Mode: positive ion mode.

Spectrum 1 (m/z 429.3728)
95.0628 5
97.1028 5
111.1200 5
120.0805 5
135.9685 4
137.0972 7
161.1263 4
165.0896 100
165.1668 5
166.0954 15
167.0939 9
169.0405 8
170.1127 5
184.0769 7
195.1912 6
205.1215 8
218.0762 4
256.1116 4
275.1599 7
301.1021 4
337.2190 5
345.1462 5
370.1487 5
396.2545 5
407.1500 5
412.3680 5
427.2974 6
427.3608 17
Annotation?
Best ion formula, uncertain: C29H49O2+. This scan alone may not settle the call. Estimated probability 0.85. Retention time: 8.7 min.
Assigned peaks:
165.0896 C10H13O2+
205.1215 C13H17O2+

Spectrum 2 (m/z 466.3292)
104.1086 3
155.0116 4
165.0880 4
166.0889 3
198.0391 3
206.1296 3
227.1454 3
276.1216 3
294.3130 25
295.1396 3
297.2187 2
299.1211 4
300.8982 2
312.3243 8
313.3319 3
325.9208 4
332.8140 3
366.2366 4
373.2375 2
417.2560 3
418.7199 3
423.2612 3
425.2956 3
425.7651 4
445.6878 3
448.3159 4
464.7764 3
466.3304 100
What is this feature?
Best ion formula, uncertain: C23H49NO6P+. Retention time: 8.8 min.

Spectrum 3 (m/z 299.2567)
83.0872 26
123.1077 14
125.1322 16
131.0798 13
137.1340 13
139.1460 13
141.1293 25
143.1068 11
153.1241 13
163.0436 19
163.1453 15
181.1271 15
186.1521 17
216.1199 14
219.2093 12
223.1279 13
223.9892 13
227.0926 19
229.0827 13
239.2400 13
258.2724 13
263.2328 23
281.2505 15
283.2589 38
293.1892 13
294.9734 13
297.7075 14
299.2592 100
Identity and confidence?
Fragments with one fitting formula: 143.1068 C8H15O2+, 125.1322 C9H17+. No formula scored well. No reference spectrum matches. Retention time: 8.8 min.

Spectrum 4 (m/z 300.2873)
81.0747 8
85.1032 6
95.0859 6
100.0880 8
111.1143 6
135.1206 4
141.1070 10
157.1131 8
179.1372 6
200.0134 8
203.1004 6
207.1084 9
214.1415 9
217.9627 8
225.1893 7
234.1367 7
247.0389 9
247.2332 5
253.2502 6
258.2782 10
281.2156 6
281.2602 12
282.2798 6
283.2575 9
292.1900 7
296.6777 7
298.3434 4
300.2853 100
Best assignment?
Best ion formula, uncertain: C18H38NO2+. Retention time: 8.8 min.

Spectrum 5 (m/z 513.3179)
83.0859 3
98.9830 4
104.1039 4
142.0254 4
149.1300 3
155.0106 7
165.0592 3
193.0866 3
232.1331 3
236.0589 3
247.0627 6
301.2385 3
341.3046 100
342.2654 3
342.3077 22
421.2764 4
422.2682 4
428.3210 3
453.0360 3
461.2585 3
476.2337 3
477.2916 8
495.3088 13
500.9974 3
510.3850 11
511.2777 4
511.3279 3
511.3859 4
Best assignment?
Likely the lipid LPG 18:0 (C24H49O9P, [M+H]+). Estimated probability 0.75. Retention time: 8.8 min.
Assigned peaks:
98.9830 H4O4P+
155.0106 C3H8O5P+
341.3046 C21H41O3+
477.2916 C24H46O7P+ (loss of 2 H2O)
495.3088 C24H48O8P+ (loss of H2O)

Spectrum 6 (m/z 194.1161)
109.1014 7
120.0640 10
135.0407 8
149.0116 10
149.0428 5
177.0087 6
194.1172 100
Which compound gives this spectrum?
Best ion formula, uncertain: C11H16NO2+. This scan alone may not settle the call. Retention time: 8.9 min.

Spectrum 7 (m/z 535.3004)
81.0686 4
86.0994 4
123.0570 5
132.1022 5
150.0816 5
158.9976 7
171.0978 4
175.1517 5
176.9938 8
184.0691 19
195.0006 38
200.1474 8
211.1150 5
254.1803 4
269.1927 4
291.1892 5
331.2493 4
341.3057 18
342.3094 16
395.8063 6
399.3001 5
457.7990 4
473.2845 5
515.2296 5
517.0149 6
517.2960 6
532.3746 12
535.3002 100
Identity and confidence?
Best ion formula, uncertain: C24H49NaO9P+. This scan alone may not settle the call. Estimated probability 0.70. Retention time: 8.9 min.
Assigned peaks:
81.0686 C6H9+
171.0978 C7H16NaO3+
195.0006 C3H9NaO6P+
211.1150 C8H19O6+
341.3057 C21H41O3+
473.2845 C21H46O9P+ (loss of C3H3Na)
535.3002 precursor

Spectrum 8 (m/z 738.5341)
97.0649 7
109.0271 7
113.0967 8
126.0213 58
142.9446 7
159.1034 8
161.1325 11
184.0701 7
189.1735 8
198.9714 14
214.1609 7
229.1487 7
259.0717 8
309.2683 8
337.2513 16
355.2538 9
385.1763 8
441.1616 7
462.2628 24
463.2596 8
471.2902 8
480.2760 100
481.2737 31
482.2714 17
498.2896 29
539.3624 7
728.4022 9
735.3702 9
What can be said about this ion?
Fragments with one fitting formula: 161.1325 C12H17+, 113.0967 C7H13O+. No formula scored well. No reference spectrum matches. Retention time: 8.9 min.

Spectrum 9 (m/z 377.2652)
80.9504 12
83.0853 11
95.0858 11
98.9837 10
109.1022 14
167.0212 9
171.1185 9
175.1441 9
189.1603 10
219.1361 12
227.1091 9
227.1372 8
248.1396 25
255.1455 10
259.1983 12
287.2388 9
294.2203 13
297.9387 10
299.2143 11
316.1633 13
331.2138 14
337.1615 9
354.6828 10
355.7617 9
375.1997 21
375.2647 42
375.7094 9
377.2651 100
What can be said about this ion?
Fragments with one fitting formula: 95.0858 C7H11+, 83.0853 C6H11+. No formula scored well. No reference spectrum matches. Retention time: 9.0 min.

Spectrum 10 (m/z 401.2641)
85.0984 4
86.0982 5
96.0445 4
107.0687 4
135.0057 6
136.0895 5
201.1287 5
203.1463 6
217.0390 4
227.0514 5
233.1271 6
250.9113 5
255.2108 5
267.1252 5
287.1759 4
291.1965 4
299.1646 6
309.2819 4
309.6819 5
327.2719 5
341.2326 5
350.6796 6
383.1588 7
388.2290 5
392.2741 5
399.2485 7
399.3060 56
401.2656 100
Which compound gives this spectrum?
Best ion formula, uncertain: C23H38NaO4+. This scan alone may not settle the call. Retention time: 9.1 min.

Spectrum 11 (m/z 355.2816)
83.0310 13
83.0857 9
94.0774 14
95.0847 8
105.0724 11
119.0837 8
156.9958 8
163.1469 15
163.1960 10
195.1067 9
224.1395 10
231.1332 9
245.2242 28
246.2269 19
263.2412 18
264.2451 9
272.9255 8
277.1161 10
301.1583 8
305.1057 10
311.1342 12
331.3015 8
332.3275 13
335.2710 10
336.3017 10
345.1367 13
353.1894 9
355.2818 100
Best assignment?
Composition C21H39O4+; not identified further. This scan alone may not settle the call. Retention time: 9.1 min.

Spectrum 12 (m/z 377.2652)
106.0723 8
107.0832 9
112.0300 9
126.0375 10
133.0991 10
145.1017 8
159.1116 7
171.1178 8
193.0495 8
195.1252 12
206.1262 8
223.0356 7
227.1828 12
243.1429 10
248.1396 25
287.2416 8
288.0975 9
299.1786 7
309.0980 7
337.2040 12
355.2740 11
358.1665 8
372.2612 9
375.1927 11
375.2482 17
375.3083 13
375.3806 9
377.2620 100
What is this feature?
Fragments with one fitting formula: 145.1017 C11H13+. No formula scored well. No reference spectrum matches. Retention time: 9.1 min.

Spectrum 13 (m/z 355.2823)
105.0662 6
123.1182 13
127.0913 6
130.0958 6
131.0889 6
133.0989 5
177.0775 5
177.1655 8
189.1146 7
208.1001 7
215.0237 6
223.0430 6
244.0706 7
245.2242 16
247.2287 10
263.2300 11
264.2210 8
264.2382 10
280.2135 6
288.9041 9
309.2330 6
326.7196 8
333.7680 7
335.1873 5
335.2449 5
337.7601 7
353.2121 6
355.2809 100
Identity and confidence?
Best ion formula, uncertain: C21H39O4+. Retention time: 9.1 min.

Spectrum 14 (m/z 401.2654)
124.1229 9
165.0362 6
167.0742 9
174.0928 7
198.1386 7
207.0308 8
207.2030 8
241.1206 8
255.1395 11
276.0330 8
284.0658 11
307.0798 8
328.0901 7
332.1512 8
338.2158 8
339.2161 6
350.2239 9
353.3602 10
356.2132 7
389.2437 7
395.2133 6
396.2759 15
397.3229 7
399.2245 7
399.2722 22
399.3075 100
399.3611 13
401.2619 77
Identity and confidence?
Best ion formula, uncertain: C23H38NaO4+. This scan alone may not settle the call. Much of the strong signal is not assigned to this ion. Retention time: 9.1 min.

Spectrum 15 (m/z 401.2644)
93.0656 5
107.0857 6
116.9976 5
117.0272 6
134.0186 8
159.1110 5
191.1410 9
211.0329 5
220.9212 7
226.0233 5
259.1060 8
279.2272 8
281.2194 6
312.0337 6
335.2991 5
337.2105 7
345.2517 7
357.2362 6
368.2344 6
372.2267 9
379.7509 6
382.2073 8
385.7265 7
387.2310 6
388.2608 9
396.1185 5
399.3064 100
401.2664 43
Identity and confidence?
Best ion formula, uncertain: C23H38NaO4+. This scan alone may not settle the call. Retention time: 9.1 min.

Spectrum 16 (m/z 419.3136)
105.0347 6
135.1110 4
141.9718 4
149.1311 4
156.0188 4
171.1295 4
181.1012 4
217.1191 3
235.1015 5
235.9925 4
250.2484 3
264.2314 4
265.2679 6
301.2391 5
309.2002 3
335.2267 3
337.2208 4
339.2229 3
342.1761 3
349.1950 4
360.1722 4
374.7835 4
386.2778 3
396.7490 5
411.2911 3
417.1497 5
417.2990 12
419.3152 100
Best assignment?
Best ion formula, uncertain: C26H43O4+. This scan alone may not settle the call. Retention time: 9.1 min.

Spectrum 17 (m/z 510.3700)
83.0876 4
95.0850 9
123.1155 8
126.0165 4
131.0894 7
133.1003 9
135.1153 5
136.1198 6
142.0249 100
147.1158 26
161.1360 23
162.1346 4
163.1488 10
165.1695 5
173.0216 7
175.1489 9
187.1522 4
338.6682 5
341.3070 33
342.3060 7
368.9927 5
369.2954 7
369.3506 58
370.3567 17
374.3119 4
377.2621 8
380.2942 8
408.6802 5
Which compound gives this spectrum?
Tentatively CC(C)CCCC(C)C1CCC2C3CC=C4CC(OP(=O)(O)OCCN)CCC4(C)C3CCC12C or a related isomer (C29H52NO4P, [M+H]+). Likely class: Steroids and steroid derivatives. Estimated probability 0.56. Retention time: 9.1 min.
Assigned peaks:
95.0850 C7H11+
123.1155 C9H15+
133.1003 C10H13+
135.1153 C10H15+
142.0249 C2H9NO4P+
147.1158 C11H15+
369.3506 C27H45+
380.2942 C26H38NO+
Ranked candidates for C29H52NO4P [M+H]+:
CC(C)CCCC(C)C1CCC2C3CC=C4CC(OP(=O)(O)OCCN)CCC4(C)C3CCC12C, p=14%
none of these, p=86%

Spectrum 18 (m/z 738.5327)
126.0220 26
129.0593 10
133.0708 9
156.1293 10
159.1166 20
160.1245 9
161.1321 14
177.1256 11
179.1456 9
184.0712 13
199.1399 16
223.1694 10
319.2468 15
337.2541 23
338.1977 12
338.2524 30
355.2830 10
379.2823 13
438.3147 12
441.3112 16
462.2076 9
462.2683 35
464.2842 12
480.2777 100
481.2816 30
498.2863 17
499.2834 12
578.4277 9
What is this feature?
Fragments with one fitting formula: 161.1321 C12H17+, 159.1166 C12H15+. No formula scored well. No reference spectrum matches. Retention time: 9.1 min.

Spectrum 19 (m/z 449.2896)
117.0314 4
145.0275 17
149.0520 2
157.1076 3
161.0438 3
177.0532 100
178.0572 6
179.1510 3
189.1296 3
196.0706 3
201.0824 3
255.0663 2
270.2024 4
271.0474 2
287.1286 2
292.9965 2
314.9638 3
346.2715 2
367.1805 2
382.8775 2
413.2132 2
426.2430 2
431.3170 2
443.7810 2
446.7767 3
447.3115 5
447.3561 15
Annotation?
Best ion formula, uncertain: C26H41O6+. Likely class: Cinnamic acids and derivatives. Estimated probability 0.59. Retention time: 9.2 min.
Assigned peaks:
145.0275 C9H5O2+
177.0532 C10H9O3+
Ranked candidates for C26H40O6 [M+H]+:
16-feruloyloxypalmitic acid, COc1cc(C=CC(=O)OCCCCCCCCCCCCCCCC(=O)O)ccc1O, p=38%
none of these, p=62%

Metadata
Source: Mus musculus
MS platform: maXis
Preparation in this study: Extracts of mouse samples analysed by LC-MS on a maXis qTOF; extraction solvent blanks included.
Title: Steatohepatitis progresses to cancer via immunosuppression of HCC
